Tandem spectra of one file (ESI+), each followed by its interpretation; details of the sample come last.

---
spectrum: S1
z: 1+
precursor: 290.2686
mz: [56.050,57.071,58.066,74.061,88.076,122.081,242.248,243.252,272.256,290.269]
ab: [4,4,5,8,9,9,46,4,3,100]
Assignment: C16H36NO3+; most likely C16H35NO3 as [M+H]+. No structure assigned. Class: Organonitrogen compounds. Elutes at 5.1 min.
Structure candidates for C16H35NO3 [M+H]+, most likely first: N,N-bis(2-hydroxyethyl)dodecan-1-amine oxide, CCCCCCCCCCCC[N+]([O-])(CCO)CCO, p=0.49; not listed, p=0.51
Peak assignments: 290.269 = C16H36NO3+ (precursor); 242.248 = C15H32NO+ loss of CH4O2; 122.081 = C4H12NO3+ loss of C12H24; 88.076 = C4H10NO+; 74.061 = C3H8NO+; 58.066 = C3H8N+; 57.071 = C4H9+; 56.050 = C3H6N+

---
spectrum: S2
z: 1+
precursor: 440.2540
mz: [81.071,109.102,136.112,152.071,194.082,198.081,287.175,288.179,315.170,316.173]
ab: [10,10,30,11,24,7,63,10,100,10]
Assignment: Candidate ion formulas, none certain: C25H34N3O4+ (score 0.79, explains 73%). If right, neutral C25H33N3O4, [M+H]+. Under C25H34N3O4+: fragments: 315.170 C18H23N2O3+, 287.175 C17H23N2O2+, 194.082 C10H12NO3+, 152.071 C8H10NO2+, 136.112 C9H14N+, 109.102 C8H13+, 81.071 C6H9+. Elutes at 5.1 min.

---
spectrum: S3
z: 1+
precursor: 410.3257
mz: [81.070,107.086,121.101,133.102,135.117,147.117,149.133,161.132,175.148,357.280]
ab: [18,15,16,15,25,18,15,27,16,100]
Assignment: [M+NH4]+ of C24H40O4; probably Deoxycholic acid, CC(CCC(=O)O)C1CCC2C3CCC4CC(O)CCC4(C)C3CC(O)C12C or a near isomer. Class: Steroids and steroid derivatives. Elutes at 5.1 min.
Structure candidates for C24H40O4 [M+NH4]+, most likely first: Deoxycholic acid, CC(CCC(=O)O)C1CCC2C3CCC4CC(O)CCC4(C)C3CC(O)C12C, p=0.26; Hyodeoxycholic acid, CC(CCC(=O)O)C1CCC2C3CC(O)C4CC(O)CCC4(C)C3CCC12C, p=0.08; ChenoDeoxyCholic acid, CC(CCC(=O)O)C1CCC2C3C(O)CC4CC(O)CCC4(C)C3CCC12C, p=0.08; CC(CCC(=O)O)C1CCC2C3CCC4CC(O)CCC4(C)C3C(O)CC12C, p=0.04; 11beta,12beta-Dihydroxy-5beta-cholan-24-oic Acid, CC(CCC(=O)O)C1CCC2C3CCC4CCCCC4(C)C3C(O)C(O)C12C, p=0.04; not listed, p=0.50
Peak assignments: 357.280 = C24H37O2+ loss of 2 H2O + NH3; 175.148 = C13H19+; 161.132 = C12H17+; 149.133 = C11H17+; 147.117 = C11H15+; 135.117 = C10H15+; 133.102 = C10H13+; 121.101 = C9H13+; 107.086 = C8H11+; 81.070 = C6H9+

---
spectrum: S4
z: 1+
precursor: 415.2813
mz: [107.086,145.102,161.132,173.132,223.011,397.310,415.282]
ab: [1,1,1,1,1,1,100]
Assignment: Composition C24H40NaO4+; not identified further. Class: Steroids and steroid derivatives. Elutes at 5.1 min.
Peak assignments: 415.282 = C24H40NaO4+ (precursor); 173.132 = C13H17+; 161.132 = C12H17+; 145.102 = C11H13+; 107.086 = C8H11+

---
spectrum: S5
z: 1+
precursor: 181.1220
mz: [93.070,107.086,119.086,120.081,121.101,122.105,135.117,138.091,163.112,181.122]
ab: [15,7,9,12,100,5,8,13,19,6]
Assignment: Losses from the precursor: H2O to 163.112, C2H4O2 to 121.101. Candidate ion formulas, none certain: C11H17O2+ (score 0.92, explains 65%). Under C11H17O2+: main product ions: 163.112 C11H15O+, 135.117 C10H15+, 121.101 C9H13+, 119.086 C9H11+, 107.086 C8H11+, 93.070 C7H9+. Elutes at 5.1 min.

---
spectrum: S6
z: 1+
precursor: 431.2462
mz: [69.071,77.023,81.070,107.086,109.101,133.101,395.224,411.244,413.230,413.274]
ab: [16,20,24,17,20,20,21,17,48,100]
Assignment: By mass alone: 133.101 C10H13+, 109.101 C8H13+, 107.086 C8H11+, 81.070 C6H9+, 69.071 C5H9+. Elutes at 5.1 min.

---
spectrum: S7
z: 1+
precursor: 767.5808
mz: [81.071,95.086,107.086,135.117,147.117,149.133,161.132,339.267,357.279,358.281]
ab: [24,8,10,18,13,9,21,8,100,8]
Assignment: Tentatively CC(CCC(=O)OC1CCC2(C)C(CCC3C2CC(O)C2(C)C(C(C)CCC(=O)O)CCC32)C1)C1CCC2C3CCC4CC(O)CCC4(C)C3CC(O)C12C or a related isomer (C48H78O7, [M+H]+). Class: Steroids and steroid derivatives. Elutes at 5.1 min.
Peak assignments: 357.279 = C24H37O2+; 161.132 = C12H17+; 149.133 = C11H17+; 147.117 = C11H15+; 135.117 = C10H15+; 107.086 = C8H11+; 95.086 = C7H11+; 81.071 = C6H9+

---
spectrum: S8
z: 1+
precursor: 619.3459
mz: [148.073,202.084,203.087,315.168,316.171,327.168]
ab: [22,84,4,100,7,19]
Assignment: [M+Na]+ of C33H48N4O6, probably Stercobilinogen, CCC1C(=O)NC(Cc2[nH]c(Cc3[nH]c(CC4NC(=O)C(C)C4CC)c(C)c3CCC(=O)O)c(CCC(=O)O)c2C)C1C. Elutes at 5.1 min.
Structure candidates for C33H48N4O6 [M+Na]+, most likely first: Stercobilinogen, CCC1C(=O)NC(Cc2[nH]c(Cc3[nH]c(CC4NC(=O)C(C)C4CC)c(C)c3CCC(=O)O)c(CCC(=O)O)c2C)C1C, p=0.77; not listed, p=0.23
Peak assignments: 202.084 = C10H13NNaO2+; 148.073 = C7H11NNaO+

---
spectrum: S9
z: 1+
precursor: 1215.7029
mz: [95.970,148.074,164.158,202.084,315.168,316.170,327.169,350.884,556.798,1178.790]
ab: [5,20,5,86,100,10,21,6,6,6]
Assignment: Ion formula probably C66H96N8NaO12+. Class: Tetrapyrroles and derivatives. Elutes at 5.2 min.
Structure candidates for C33H48N4O6 [2M+Na]+, most likely first: Stercobilinogen, CCC1C(=O)NC(Cc2[nH]c(Cc3[nH]c(CC4NC(=O)C(C)C4CC)c(C)c3CCC(=O)O)c(CCC(=O)O)c2C)C1C, p=0.30; not listed, p=0.70
Peak assignments: 148.074 = C7H11NNaO+

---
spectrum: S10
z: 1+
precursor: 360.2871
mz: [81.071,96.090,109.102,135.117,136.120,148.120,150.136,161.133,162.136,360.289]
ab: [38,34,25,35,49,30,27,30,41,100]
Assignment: By mass alone: 135.117 C10H15+, 109.102 C8H13+, 81.071 C6H9+. Elutes at 5.2 min.

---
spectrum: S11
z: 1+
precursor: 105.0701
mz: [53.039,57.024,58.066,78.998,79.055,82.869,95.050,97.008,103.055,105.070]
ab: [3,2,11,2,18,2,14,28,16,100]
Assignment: Composition C8H9+; not identified further. Elutes at 5.3 min.

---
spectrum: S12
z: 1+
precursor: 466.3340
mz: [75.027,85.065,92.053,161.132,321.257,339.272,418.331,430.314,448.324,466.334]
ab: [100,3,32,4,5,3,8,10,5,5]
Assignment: Tentatively CSCCNC(=O)CCC(C)C1CCC2C3CCC4CC(O)CCC4(C)C3CC(O)C12C or a related isomer (C27H47NO3S, [M+H]+). Class: Steroids and steroid derivatives. Elutes at 5.3 min.
Structure candidates for C27H47NO3S [M+H]+, most likely first: CSCCNC(=O)CCC(C)C1CCC2C3CCC4CC(O)CCC4(C)C3CC(O)C12C, p=0.31; CSCCNC(=O)CCC(C)C1CCC2C3C(O)CC4CC(O)CCC4(C)C3CCC12C, p=0.19; not listed, p=0.50
Peak assignments: 466.334 = C27H48NO3S+ (precursor); 448.324 = C27H46NO2S+ loss of H2O; 430.314 = C27H44NOS+ loss of 2 H2O; 321.257 = C24H33+ loss of C3H15NO3S; 161.132 = C12H17+; 92.053 = C3H10NS+; 75.027 = C3H7S+

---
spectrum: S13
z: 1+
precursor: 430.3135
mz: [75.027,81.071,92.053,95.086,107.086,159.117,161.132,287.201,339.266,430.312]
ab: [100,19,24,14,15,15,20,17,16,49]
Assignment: C27H44NOS+; most likely C27H47NO3S as [M+H-2H2O]+. No structure assigned. Elutes at 5.3 min.
Structure candidates for C27H47NO3S [M+H-2H2O]+, most likely first: CSCCNC(=O)CCC(C)C1CCC2C3C(O)CC4CC(O)CCC4(C)C3CCC12C, p=0.24; CSCCNC(=O)CCC(C)C1CCC2C3CC(O)C4CC(O)CCC4(C)C3CCC12C (in silico), p=0.11; CSCCNC(=O)CCC(C)C1CCC2C3CCC4CC(O)CCC4(C)C3CC(O)C12C, p=0.04; not listed, p=0.61
Peak assignments: 430.312 = C27H44NOS+ (precursor); 161.132 = C12H17+; 159.117 = C12H15+; 107.086 = C8H11+; 95.086 = C7H11+; 92.053 = C3H10NS+; 81.071 = C6H9+; 75.027 = C3H7S+

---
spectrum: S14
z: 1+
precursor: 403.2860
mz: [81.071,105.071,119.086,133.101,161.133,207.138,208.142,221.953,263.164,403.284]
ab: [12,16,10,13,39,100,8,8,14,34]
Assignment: By mass alone: 161.133 C12H17+, 133.101 C10H13+, 119.086 C9H11+, 105.071 C8H9+, 81.071 C6H9+. Elutes at 5.4 min.

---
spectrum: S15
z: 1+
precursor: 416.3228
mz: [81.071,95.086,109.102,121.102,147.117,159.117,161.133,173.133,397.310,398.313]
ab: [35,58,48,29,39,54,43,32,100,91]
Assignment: Ion formula probably C27H43O3+. What was isolated is the M+1 isotope of that ion. Elutes at 5.4 min.

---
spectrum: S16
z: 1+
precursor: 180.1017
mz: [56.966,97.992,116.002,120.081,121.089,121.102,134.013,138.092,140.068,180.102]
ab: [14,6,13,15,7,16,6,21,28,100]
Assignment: Composition C10H14NO2+; not identified further. Elutes at 5.4 min.

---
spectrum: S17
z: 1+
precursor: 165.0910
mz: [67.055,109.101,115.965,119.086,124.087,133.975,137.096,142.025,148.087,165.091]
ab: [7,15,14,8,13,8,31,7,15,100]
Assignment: Composition C10H13O2+; not identified further. This scan alone may not settle the call. Elutes at 5.5 min.

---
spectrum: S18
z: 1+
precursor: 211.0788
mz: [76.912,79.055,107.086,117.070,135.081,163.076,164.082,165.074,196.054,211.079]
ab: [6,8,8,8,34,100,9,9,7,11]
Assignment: C11H15O2S+; most likely C11H14O2S as [M+H]+. No structure assigned. Elutes at 5.6 min.
Peak assignments: 211.079 = C11H15O2S+ (precursor); 165.074 = C10H13S+ loss of CH2O2; 163.076 = C10H11O2+ loss of CH4S; 135.081 = C9H11O+ loss of C2H4OS; 117.070 = C9H9+ loss of C2H6O2S; 107.086 = C8H11+ loss of C3H4O2S; 79.055 = C6H7+ loss of C5H8O2S

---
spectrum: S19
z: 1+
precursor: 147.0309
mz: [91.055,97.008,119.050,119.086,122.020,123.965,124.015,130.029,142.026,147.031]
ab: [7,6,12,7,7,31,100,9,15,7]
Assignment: Unassigned. Elutes at 5.6 min.

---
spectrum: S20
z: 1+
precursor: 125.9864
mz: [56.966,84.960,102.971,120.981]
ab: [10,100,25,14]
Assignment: Likely calcium adduct ion: CaC3H4NO2+. Elutes at 5.6 min.

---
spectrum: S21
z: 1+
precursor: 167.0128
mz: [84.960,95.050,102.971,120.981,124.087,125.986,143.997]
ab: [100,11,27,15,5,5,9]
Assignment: Reads as inorganic or metal-containing ion. Elutes at 5.6 min.

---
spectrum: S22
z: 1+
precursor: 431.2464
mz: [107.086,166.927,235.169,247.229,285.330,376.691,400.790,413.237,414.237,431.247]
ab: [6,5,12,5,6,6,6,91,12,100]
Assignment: Losses from the precursor: H2O to 413.237. By mass alone: 107.086 C8H11+. Candidate ion formulas, none certain: C25H36ClN2O2+ (score 0.29, explains 50%). Elutes at 5.7 min.

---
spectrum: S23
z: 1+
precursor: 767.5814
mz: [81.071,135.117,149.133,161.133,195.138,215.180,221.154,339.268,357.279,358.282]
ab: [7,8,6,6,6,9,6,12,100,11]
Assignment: Tentatively CC(CCC(=O)OC1CCC2(C)C(CCC3C2CC(O)C2(C)C(C(C)CCC(=O)O)CCC32)C1)C1CCC2C3CCC4CC(O)CCC4(C)C3CC(O)C12C or a related isomer (C48H78O7, [M+H]+). Class: Steroids and steroid derivatives. Elutes at 5.8 min.
Peak assignments: 357.279 = C24H37O2+; 339.268 = C24H35O+; 221.154 = C14H21O2+; 215.180 = C16H23+; 195.138 = C12H19O2+; 161.133 = C12H17+; 149.133 = C11H17+; 135.117 = C10H15+; 81.071 = C6H9+

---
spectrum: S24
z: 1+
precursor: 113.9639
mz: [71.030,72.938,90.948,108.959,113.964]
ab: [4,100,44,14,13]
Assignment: Likely iron adduct ion: FeC2H4NO+. Elutes at 5.8 min.

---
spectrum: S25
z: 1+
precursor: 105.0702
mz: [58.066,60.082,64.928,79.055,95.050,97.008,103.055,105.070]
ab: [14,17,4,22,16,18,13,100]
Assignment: Composition C8H9+; not identified further. Elutes at 5.8 min.

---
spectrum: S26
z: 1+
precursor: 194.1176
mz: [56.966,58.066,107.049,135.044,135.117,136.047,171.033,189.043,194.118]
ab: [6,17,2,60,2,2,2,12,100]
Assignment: Tentatively (4-carboxyphenyl)methyl-trimethylazanium, C[N+](C)(C)Cc1ccc(C(=O)O)cc1 (C11H16NO2, [M]+). Elutes at 5.9 min.
Structure candidates for C11H16NO2 [M]+, most likely first: (4-carboxyphenyl)methyl-trimethylazanium, C[N+](C)(C)Cc1ccc(C(=O)O)cc1, p=0.56; (3-carboxyphenyl)methyl-trimethylazanium, C[N+](C)(C)Cc1cccc(C(=O)O)c1, p=0.06; not listed, p=0.38
Peak assignments: 194.118 = C11H16NO2+ (precursor); 135.044 = C8H7O2+ loss of C3H9N; 58.066 = C3H8N+ loss of C8H8O2

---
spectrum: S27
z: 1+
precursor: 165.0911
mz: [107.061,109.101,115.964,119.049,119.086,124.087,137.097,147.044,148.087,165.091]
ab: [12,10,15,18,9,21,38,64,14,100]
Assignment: Composition C10H13O2+; not identified further. Elutes at 6.0 min.

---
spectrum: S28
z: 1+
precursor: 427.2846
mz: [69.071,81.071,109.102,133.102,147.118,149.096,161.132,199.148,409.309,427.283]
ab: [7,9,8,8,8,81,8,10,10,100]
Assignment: Ion formula probably C27H39O4+. Elutes at 6.0 min.
Peak assignments: 427.283 = C27H39O4+ (precursor); 199.148 = C15H19+; 161.132 = C12H17+; 149.096 = C10H13O+; 147.118 = C11H15+; 133.102 = C10H13+; 109.102 = C8H13+; 81.071 = C6H9+; 69.071 = C5H9+

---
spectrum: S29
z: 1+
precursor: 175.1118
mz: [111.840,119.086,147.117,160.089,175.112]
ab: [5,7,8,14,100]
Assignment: C12H15O+; most likely C12H14O as [M+H]+. No structure assigned. Elutes at 6.1 min.
Structure candidates for C12H14O [M+H]+, most likely first: 7,8-dimethyl-2,7-dihydrocyclohepta[b]pyran, CC1=CC2=C(C=CCO2)C=CC1C, p=0.25; 3,3,5-trimethyl-1H-inden-2-one, Cc1ccc2c(c1)C(C)(C)C(=O)C2, p=0.17; 3,5-bis(prop-1-enyl)cyclohexa-2,4-dien-1-one, CC=CC1=CC(=O)CC(C=CC)=C1, p=0.11; not listed, p=0.47
Peak assignments: 175.112 = C12H15O+ (precursor); 160.089 = C11H12O+•; 147.117 = C11H15+ loss of CO; 119.086 = C9H11+ loss of C3H4O

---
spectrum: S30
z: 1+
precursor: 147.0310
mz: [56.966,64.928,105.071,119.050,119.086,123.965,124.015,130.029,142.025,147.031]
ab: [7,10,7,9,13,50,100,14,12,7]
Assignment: No annotation. Elutes at 6.2 min.

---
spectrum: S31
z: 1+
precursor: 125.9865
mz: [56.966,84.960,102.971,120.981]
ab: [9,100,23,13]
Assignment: Likely calcium adduct ion: CaC3H4NO2+. Elutes at 6.2 min.

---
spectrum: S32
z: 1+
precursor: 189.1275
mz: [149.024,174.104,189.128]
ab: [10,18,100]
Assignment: C13H17O+; most likely C13H16O as [M+H]+. No structure assigned. Elutes at 6.2 min.
Peak assignments: 189.128 = C13H17O+ (precursor); 174.104 = C12H14O+•

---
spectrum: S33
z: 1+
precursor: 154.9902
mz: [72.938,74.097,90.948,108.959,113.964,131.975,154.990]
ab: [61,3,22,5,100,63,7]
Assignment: Reads as inorganic or metal-containing ion. Elutes at 6.3 min.

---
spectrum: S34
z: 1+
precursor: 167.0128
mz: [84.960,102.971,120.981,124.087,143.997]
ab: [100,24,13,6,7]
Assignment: Reads as inorganic or metal-containing ion. Elutes at 6.3 min.

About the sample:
Sample origin: Rattus norvegicus
MS platform: Q Exactive
Preparation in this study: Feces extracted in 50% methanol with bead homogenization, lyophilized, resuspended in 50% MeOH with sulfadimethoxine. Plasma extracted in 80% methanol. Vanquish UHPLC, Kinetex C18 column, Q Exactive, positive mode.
Strain: Sprague Dawley
Material: feces
Treatment: prebiotic diet (GOS and polydextrose)
Time: time point 4
Method: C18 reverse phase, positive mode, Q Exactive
Extract: methanol-water methanol-water (1:1)
Latitude and longitude as deposited: 42.06 N, 87.67 W
Sleep: sleep deprivation
Project: ONR Primary - Stool and Plasma
Accession: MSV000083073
